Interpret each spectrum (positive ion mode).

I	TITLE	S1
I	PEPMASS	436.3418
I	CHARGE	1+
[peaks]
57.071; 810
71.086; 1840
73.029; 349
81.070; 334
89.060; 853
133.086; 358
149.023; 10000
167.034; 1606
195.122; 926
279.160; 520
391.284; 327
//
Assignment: Ion C26H46NO4+, likely [M+NH4]+ of C26H42O4; structure open. Class: Benzene and substituted derivatives. Confidence 0.84. Retention 5.8 min.

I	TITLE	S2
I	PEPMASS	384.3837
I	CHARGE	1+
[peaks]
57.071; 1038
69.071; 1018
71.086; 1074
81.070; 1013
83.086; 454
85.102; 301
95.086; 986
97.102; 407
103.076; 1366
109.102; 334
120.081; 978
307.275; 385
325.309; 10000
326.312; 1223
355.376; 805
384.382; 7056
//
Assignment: Fragments with one fitting formula: 120.081 C8H10N+, 103.076 C5H11O2+, 95.086 C7H11+, 81.070 C6H9+, 71.086 C5H11+, 69.071 C5H9+. Retention 5.9 min.

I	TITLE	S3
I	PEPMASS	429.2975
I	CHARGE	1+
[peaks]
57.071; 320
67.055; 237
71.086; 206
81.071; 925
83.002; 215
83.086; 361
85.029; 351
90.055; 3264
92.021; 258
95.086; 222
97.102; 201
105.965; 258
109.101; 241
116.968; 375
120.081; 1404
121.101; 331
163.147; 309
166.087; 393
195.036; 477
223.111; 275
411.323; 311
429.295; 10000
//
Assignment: Fragments with one fitting formula: 166.087 C9H12NO2+, 121.101 C9H13+, 120.081 C8H10N+, 109.101 C8H13+, 90.055 C3H8NO2+, 85.029 C4H5O2+, 83.086 C6H11+, 81.071 C6H9+. Possible markers: 120.081 (phenylalanine immonium). Retention 5.9 min.

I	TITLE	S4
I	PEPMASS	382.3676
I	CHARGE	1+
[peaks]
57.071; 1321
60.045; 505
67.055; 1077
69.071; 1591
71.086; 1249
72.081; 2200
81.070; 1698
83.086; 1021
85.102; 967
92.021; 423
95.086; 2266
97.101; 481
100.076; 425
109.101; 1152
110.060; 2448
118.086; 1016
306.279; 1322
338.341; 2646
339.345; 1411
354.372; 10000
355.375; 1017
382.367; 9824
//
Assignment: Composition C24H48NO2+; not identified further. Confidence 0.98. Retention 5.9 min.

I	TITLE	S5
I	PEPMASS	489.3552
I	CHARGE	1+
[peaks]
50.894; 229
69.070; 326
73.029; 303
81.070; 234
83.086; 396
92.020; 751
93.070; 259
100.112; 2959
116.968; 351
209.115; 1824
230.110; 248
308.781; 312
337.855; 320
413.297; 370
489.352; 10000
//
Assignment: Fragments with one fitting formula: 100.112 C6H14N+, 93.070 C7H9+, 83.086 C6H11+, 81.070 C6H9+, 73.029 C3H5O2+, 69.070 C5H9+. Retention 5.9 min.

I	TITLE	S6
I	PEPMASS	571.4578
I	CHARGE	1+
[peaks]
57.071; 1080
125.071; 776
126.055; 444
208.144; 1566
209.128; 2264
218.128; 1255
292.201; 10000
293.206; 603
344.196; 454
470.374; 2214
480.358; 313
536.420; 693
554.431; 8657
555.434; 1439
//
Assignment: Best ion formula, uncertain: C34H59N4O3+. Retention 5.9 min.

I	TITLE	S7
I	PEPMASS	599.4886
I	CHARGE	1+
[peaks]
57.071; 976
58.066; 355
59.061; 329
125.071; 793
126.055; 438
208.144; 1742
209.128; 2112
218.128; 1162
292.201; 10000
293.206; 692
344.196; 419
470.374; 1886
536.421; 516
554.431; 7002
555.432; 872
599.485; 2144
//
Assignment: Precursor loses C2H7N to 554.431. Fragments with one fitting formula: 125.071 C6H9N2O+. Retention 5.9 min.

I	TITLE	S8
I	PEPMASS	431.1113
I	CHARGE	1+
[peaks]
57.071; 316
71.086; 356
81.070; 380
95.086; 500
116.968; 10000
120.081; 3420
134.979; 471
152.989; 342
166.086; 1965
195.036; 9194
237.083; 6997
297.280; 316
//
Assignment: Fragments with one fitting formula: 120.081 C8H10N+, 95.086 C7H11+. Possible markers: 120.081 (phenylalanine immonium). Retention 5.9 min.

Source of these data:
Source: Homo sapiens
Acquired on: Q-Exactive MS
Study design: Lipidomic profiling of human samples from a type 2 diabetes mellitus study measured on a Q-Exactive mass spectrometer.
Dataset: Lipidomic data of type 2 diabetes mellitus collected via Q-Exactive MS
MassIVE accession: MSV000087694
